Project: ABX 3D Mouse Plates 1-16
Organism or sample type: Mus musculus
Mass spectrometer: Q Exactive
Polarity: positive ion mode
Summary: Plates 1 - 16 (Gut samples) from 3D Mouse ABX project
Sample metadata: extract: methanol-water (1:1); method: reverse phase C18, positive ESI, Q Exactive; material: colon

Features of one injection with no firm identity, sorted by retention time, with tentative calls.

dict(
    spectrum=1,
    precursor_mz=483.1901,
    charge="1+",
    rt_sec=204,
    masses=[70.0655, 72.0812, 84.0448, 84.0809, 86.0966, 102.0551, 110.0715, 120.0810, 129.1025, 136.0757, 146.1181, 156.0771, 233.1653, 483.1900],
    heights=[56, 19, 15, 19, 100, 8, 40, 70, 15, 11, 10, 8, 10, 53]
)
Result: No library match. No confident formula. Small ions: 156.0771 C6H10N3O2+, 146.1181 C7H16NO2+, 120.0810 C8H10N+, 110.0715 C5H8N3+, 102.0551 C4H8NO2+, 86.0966 C5H12N+, 84.0809 C5H10N+, 84.0448 C4H6NO+, 72.0812 C4H10N+, 70.0655 C4H8N+. Commonly read as 120.0810 (phenylalanine immonium), 110.0715 (histidine immonium), 86.0966 (leucine or isoleucine immonium), though other structures fit.

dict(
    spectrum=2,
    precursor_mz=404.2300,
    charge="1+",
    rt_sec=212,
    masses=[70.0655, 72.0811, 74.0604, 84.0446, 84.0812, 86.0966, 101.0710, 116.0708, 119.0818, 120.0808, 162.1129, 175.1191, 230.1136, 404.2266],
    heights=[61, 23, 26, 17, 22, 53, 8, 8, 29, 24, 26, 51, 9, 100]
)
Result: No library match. No confident formula. Small ions: 162.1129 C7H16NO3+, 120.0808 C8H10N+, 119.0818 C4H11N2O2+, 116.0708 C5H10NO2+, 101.0710 C4H9N2O+, 86.0966 C5H12N+, 84.0812 C5H10N+, 84.0446 C4H6NO+, 74.0604 C3H8NO+, 72.0811 C4H10N+, 70.0655 C4H8N+. Commonly read as 120.0808 (phenylalanine immonium), 86.0966 (leucine or isoleucine immonium), 84.0812 (lysine or pipecolate immonium), though other structures fit.

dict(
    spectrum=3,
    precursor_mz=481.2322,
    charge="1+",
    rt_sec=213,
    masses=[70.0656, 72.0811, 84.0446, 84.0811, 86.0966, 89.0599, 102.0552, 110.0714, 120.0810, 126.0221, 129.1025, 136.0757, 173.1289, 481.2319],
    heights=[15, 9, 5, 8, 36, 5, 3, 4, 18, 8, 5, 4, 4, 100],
    assignment=["C4H8N+", "C4H10N+", "C4H6NO+", "C5H10N+", "C5H12N+", "", "C4H8NO2+", "", "C8H10N+", "", "", "C8H10NO+", "C8H17N2O2+", "C25H34N2NaO6+ (precursor)"]
)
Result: Best ion formula, uncertain: C25H34N2NaO6+. This ion alone may not settle the call.

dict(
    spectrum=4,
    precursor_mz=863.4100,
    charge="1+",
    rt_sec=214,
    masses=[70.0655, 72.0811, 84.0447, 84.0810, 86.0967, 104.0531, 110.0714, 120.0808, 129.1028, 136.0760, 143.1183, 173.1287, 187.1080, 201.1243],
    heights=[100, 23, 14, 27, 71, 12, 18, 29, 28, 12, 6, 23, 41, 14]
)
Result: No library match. No confident formula. Small ions: 173.1287 C8H17N2O2+, 143.1183 C7H15N2O+, 136.0760 C8H10NO+, 120.0808 C8H10N+, 110.0714 C5H8N3+, 86.0967 C5H12N+, 84.0810 C5H10N+, 84.0447 C4H6NO+, 72.0811 C4H10N+, 70.0655 C4H8N+. Commonly read as 120.0808 (phenylalanine immonium), 110.0714 (histidine immonium), 86.0967 (leucine or isoleucine immonium), though other structures fit.

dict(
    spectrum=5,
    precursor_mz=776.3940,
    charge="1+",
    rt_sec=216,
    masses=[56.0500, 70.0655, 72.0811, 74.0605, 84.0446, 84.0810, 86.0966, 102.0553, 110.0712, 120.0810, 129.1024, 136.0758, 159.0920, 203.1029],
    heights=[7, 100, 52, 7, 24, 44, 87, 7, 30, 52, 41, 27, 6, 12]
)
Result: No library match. No confident formula. Small ions: 159.0920 C10H11N2+, 136.0758 C8H10NO+, 120.0810 C8H10N+, 110.0712 C5H8N3+, 102.0553 C4H8NO2+, 86.0966 C5H12N+, 84.0810 C5H10N+, 84.0446 C4H6NO+, 74.0605 C3H8NO+, 72.0811 C4H10N+, 70.0655 C4H8N+, 56.0500 C3H6N+. Commonly read as 136.0758 (tyrosine immonium), 120.0810 (phenylalanine immonium), 110.0712 (histidine immonium), though other structures fit.

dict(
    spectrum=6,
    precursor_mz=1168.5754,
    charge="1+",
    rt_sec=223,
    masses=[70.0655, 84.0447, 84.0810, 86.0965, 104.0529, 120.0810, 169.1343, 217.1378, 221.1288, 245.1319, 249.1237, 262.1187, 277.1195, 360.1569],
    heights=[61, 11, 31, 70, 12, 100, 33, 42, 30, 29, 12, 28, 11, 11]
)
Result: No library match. No confident formula. Small ions: 169.1343 C9H17N2O+, 120.0810 C8H10N+, 86.0965 C5H12N+, 84.0810 C5H10N+, 84.0447 C4H6NO+, 70.0655 C4H8N+. Commonly read as 120.0810 (phenylalanine immonium), 86.0965 (leucine or isoleucine immonium), 84.0810 (lysine or pipecolate immonium), though other structures fit.

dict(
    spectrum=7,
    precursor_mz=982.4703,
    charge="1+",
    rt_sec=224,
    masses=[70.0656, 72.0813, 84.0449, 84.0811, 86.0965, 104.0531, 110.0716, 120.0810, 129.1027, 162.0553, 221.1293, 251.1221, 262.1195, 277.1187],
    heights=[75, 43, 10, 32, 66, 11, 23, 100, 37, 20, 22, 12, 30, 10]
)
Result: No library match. No confident formula. Small ions: 120.0810 C8H10N+, 110.0716 C5H8N3+, 86.0965 C5H12N+, 84.0811 C5H10N+, 84.0449 C4H6NO+, 72.0813 C4H10N+, 70.0656 C4H8N+. Commonly read as 120.0810 (phenylalanine immonium), 110.0716 (histidine immonium), 86.0965 (leucine or isoleucine immonium), though other structures fit.

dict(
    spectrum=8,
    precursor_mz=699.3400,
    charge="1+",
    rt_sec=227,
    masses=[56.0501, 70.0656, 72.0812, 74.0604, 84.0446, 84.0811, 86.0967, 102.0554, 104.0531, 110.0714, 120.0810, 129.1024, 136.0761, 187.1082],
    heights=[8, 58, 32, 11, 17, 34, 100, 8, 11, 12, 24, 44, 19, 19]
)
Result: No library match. Tentative formulas, best first: C40H51N4O3S2+ (score 0.34, explains 100%); C27H51N6O15+ (score 0.10, explains 96%). Small ions: 136.0761 C8H10NO+, 120.0810 C8H10N+, 110.0714 C5H8N3+, 102.0554 C4H8NO2+, 86.0967 C5H12N+, 84.0811 C5H10N+, 84.0446 C4H6NO+, 74.0604 C3H8NO+, 72.0812 C4H10N+, 70.0656 C4H8N+, 56.0501 C3H6N+. Commonly read as 136.0761 (tyrosine immonium), 120.0810 (phenylalanine immonium), 86.0967 (leucine or isoleucine immonium), though other structures fit.

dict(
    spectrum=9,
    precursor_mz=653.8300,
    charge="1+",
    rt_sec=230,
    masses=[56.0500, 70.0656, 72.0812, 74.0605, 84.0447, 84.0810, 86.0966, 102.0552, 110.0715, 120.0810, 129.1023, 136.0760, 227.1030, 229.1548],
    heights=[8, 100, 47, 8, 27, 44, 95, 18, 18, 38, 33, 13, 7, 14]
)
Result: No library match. No confident formula. Small ions: 136.0760 C8H10NO+, 120.0810 C8H10N+, 110.0715 C5H8N3+, 102.0552 C4H8NO2+, 86.0966 C5H12N+, 84.0810 C5H10N+, 84.0447 C4H6NO+, 74.0605 C3H8NO+, 72.0812 C4H10N+, 70.0656 C4H8N+, 56.0500 C3H6N+. Commonly read as 120.0810 (phenylalanine immonium), 110.0715 (histidine immonium), 86.0966 (leucine or isoleucine immonium), though other structures fit.

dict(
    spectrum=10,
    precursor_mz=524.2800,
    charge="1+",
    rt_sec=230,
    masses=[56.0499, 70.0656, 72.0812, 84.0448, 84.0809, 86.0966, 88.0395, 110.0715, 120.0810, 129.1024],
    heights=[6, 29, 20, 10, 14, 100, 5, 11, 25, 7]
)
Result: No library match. No confident formula. Small ions: 120.0810 C8H10N+, 110.0715 C5H8N3+, 86.0966 C5H12N+, 84.0809 C5H10N+, 84.0448 C4H6NO+, 72.0812 C4H10N+, 70.0656 C4H8N+, 56.0499 C3H6N+. Commonly read as 120.0810 (phenylalanine immonium), 86.0966 (leucine or isoleucine immonium), 70.0656 (proline immonium), though other structures fit.

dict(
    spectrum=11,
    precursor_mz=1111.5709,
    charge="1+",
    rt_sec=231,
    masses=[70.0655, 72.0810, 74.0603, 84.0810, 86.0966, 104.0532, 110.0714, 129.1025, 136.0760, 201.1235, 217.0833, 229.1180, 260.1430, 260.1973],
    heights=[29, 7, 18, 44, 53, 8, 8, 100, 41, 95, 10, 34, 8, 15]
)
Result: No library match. No confident formula. Small ions: 136.0760 C8H10NO+, 110.0714 C5H8N3+, 86.0966 C5H12N+, 84.0810 C5H10N+, 74.0603 C3H8NO+, 72.0810 C4H10N+, 70.0655 C4H8N+. Commonly read as 136.0760 (tyrosine immonium), 86.0966 (leucine or isoleucine immonium), 84.0810 (lysine or pipecolate immonium), though other structures fit.

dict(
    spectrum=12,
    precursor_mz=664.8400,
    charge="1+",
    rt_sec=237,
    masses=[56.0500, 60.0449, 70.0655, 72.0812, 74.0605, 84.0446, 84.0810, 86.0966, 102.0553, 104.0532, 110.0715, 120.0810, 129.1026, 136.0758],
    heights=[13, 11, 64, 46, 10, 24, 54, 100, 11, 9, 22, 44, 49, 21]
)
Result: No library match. No confident formula. Small ions: 136.0758 C8H10NO+, 120.0810 C8H10N+, 110.0715 C5H8N3+, 102.0553 C4H8NO2+, 86.0966 C5H12N+, 84.0810 C5H10N+, 84.0446 C4H6NO+, 74.0605 C3H8NO+, 72.0812 C4H10N+, 70.0655 C4H8N+, 60.0449 C2H6NO+, 56.0500 C3H6N+. Commonly read as 136.0758 (tyrosine immonium), 120.0810 (phenylalanine immonium), 110.0715 (histidine immonium), though other structures fit.

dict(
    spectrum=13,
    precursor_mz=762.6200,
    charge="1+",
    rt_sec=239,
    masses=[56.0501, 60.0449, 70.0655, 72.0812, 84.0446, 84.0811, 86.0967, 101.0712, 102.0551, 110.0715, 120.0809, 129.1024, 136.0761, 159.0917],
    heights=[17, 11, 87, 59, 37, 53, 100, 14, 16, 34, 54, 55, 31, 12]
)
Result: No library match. No confident formula. Small ions: 159.0917 C10H11N2+, 136.0761 C8H10NO+, 120.0809 C8H10N+, 110.0715 C5H8N3+, 102.0551 C4H8NO2+, 101.0712 C4H9N2O+, 86.0967 C5H12N+, 84.0811 C5H10N+, 84.0446 C4H6NO+, 72.0812 C4H10N+, 70.0655 C4H8N+, 60.0449 C2H6NO+, 56.0501 C3H6N+. Commonly read as 136.0761 (tyrosine immonium), 120.0809 (phenylalanine immonium), 110.0715 (histidine immonium), though other structures fit.

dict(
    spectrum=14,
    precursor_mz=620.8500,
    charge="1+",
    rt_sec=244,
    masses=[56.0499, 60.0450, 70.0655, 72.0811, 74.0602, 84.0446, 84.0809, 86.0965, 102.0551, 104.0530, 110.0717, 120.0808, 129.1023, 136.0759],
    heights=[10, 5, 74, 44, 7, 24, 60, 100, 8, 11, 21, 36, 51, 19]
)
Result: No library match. No confident formula. Small ions: 136.0759 C8H10NO+, 120.0808 C8H10N+, 110.0717 C5H8N3+, 102.0551 C4H8NO2+, 86.0965 C5H12N+, 84.0809 C5H10N+, 84.0446 C4H6NO+, 74.0602 C3H8NO+, 72.0811 C4H10N+, 70.0655 C4H8N+, 60.0450 C2H6NO+, 56.0499 C3H6N+. Commonly read as 136.0759 (tyrosine immonium), 120.0808 (phenylalanine immonium), 110.0717 (histidine immonium), though other structures fit.

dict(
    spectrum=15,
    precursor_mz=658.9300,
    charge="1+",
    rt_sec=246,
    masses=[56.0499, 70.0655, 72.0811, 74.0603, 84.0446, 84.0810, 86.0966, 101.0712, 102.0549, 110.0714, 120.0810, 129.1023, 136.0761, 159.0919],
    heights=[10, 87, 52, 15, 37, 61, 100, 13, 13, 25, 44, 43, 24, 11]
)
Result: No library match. No confident formula. Small ions: 159.0919 C10H11N2+, 136.0761 C8H10NO+, 120.0810 C8H10N+, 110.0714 C5H8N3+, 102.0549 C4H8NO2+, 101.0712 C4H9N2O+, 86.0966 C5H12N+, 84.0810 C5H10N+, 84.0446 C4H6NO+, 74.0603 C3H8NO+, 72.0811 C4H10N+, 70.0655 C4H8N+, 56.0499 C3H6N+. Commonly read as 136.0761 (tyrosine immonium), 120.0810 (phenylalanine immonium), 110.0714 (histidine immonium), though other structures fit.
